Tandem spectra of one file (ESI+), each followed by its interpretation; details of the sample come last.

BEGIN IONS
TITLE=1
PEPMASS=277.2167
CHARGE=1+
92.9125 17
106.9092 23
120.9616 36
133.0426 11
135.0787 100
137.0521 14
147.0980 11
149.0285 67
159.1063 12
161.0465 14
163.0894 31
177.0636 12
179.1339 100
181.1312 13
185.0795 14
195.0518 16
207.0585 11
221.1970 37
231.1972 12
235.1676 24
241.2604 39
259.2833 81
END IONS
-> Formula: undetermined. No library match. Observed at 90.3 min. Energy setting: 35.

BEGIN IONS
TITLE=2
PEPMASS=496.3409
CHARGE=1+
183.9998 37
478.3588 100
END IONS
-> Ion formula probably C24H51NO7P+. This scan alone may not settle the call. Much of the strong signal is not assigned to this ion. Observed at 89.4 min. Energy setting: 35.

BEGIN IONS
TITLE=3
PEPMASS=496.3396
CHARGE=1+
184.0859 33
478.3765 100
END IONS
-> Ion formula probably C24H51NO7P+. This scan alone may not settle the call. Much of the strong signal is not assigned to this ion. Observed at 88.5 min. Energy setting: 35.

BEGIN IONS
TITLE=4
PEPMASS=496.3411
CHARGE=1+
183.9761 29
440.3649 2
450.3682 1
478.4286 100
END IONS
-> Ion formula probably C24H51NO7P+. This scan alone may not settle the call. Much of the strong signal is not assigned to this ion. Observed at 90.3 min. Energy setting: 35.

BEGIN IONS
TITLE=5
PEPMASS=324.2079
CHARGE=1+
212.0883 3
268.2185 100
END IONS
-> Ion formula probably C20H26N3O+. This scan alone may not settle the call. Much of the strong signal is not assigned to this ion. Observed at 89.7 min. Energy setting: 35.

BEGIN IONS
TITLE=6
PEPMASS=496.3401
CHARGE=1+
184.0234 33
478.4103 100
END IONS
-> Ion formula probably C24H51NO7P+. This scan alone may not settle the call. Much of the strong signal is not assigned to this ion. Observed at 89.0 min. Energy setting: 35.

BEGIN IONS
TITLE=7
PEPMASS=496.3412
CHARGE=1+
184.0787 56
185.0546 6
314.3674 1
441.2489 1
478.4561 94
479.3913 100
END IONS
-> Ion formula probably C24H51NO7P+. This scan alone may not settle the call. Much of the strong signal is not assigned to this ion. Observed at 89.4 min. Energy setting: 35.

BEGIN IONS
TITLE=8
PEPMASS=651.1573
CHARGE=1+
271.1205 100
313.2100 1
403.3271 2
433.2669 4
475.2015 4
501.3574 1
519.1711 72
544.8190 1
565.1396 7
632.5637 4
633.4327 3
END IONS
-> Formula candidates: C26H35O17S+ 0.76. The first would be C26H34O17S as [M+H]+. Assuming C26H35O17S+: assigned ions: 519.1711 C22H31O14+, 271.1205 C10H23O6S+. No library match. Observed at 87.9 min. Energy setting: 35.

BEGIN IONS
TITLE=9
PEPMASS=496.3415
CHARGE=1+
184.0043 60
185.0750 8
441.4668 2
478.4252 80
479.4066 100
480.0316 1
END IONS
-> Ion formula probably C24H51NO7P+. This scan alone may not settle the call. Much of the strong signal is not assigned to this ion. Observed at 88.2 min. Energy setting: 35.

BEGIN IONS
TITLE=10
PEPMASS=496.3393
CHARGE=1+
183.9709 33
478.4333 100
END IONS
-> Ion formula probably C24H51NO7P+. This scan alone may not settle the call. Much of the strong signal is not assigned to this ion. Observed at 88.5 min. Energy setting: 35.

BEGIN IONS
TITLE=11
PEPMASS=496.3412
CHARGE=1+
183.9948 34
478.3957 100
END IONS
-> Ion formula probably C24H51NO7P+. This scan alone may not settle the call. Much of the strong signal is not assigned to this ion. Observed at 89.4 min. Energy setting: 35.

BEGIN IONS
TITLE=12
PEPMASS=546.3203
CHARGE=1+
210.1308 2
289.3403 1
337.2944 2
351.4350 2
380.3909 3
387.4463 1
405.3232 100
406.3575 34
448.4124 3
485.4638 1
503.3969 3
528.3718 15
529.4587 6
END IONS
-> A weak lead: PE 22:3, C27H48NO8P, [M+H]+. This scan alone may not settle the call. Observed at 87.8 min. Energy setting: 35.
Peak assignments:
  m/z 405.3232 C25H43NO3+•

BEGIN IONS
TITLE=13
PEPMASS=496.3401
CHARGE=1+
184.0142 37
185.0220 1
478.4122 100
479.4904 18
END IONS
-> Ion formula probably C24H51NO7P+. This scan alone may not settle the call. Much of the strong signal is not assigned to this ion. Observed at 89.0 min. Energy setting: 35.

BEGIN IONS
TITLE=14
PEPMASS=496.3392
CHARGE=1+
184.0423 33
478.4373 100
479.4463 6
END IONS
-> Ion formula probably C24H51NO7P+. This scan alone may not settle the call. Much of the strong signal is not assigned to this ion. Observed at 88.6 min. Energy setting: 35.

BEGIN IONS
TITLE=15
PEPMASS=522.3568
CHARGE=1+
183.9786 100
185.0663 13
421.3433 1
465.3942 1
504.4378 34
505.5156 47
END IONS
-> Ion formula probably C26H53NO7P+. This scan alone may not settle the call. Observed at 89.6 min. Energy setting: 35.

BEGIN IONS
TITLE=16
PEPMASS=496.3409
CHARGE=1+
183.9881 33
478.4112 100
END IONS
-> Ion formula probably C24H51NO7P+. This scan alone may not settle the call. Much of the strong signal is not assigned to this ion. Observed at 89.3 min. Energy setting: 35.

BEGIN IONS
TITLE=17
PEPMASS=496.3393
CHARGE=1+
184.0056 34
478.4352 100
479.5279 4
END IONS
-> Ion formula probably C24H51NO7P+. This scan alone may not settle the call. Much of the strong signal is not assigned to this ion. Observed at 88.5 min. Energy setting: 35.

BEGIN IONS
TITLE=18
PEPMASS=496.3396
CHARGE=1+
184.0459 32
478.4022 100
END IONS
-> Ion formula probably C24H51NO7P+. This scan alone may not settle the call. Much of the strong signal is not assigned to this ion. Observed at 88.9 min. Energy setting: 35.

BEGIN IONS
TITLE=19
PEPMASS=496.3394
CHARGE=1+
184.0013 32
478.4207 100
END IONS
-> Ion formula probably C24H51NO7P+. Much of the strong signal is not assigned to this ion. Observed at 88.5 min. Energy setting: 35.

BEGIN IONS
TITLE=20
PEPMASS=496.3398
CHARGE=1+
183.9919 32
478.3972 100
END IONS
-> Ion formula probably C24H51NO7P+. This scan alone may not settle the call. Much of the strong signal is not assigned to this ion. Observed at 88.9 min. Energy setting: 35.

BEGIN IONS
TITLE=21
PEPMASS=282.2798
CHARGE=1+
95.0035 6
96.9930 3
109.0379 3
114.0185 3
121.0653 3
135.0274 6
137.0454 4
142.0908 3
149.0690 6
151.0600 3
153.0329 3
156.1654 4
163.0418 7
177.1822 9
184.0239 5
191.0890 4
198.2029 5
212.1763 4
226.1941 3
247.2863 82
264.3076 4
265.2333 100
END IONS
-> Ion formula probably C18H36NO+. This scan alone may not settle the call. Much of the strong signal is not assigned to this ion. Observed at 89.3 min. Energy setting: 35.

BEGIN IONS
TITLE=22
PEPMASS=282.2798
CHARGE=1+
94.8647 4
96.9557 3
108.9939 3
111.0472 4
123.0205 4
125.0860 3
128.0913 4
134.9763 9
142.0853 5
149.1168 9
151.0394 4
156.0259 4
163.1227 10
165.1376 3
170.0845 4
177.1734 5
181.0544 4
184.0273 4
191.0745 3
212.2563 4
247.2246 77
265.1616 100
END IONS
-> Ion formula probably C18H36NO+. This scan alone may not settle the call. Much of the strong signal is not assigned to this ion. Observed at 89.7 min. Energy setting: 35.

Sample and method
Listed for the study as a whole: Petroselinum crispum, blank sample
Acquired on: LTQ-FT (Thermo Fisher Scientific)
Sample: organism: Petroselinum crispum; tissue: shoot; cultivar: Paramount
Dataset: LC-MS analysis of parsley
